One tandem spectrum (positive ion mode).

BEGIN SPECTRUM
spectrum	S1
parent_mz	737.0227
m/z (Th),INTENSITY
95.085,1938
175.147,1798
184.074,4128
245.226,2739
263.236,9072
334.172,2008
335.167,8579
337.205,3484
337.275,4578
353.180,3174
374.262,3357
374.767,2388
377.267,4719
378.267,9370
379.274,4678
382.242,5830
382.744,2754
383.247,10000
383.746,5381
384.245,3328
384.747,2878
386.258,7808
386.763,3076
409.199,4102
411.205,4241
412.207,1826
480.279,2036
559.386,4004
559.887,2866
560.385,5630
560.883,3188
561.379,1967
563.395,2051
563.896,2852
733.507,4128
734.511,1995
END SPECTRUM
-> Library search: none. No confident formula. Fragments with one fitting formula: 95.085 C7H11+. Observed at 9.2 min.

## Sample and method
Sample origin: Mus musculus
Acquired on: maXis
Study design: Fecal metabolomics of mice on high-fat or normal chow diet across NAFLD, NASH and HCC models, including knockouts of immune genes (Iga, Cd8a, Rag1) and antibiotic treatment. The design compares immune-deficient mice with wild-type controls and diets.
This injection: method: reverse phase C18, ESI positive, maXis Impact HD; strain: C57Bl/6; health: HCC; extract: ethanol-water (9:1); treatment: high-fat diet; time: 11 months; antibiotics: none; material: feces
Project: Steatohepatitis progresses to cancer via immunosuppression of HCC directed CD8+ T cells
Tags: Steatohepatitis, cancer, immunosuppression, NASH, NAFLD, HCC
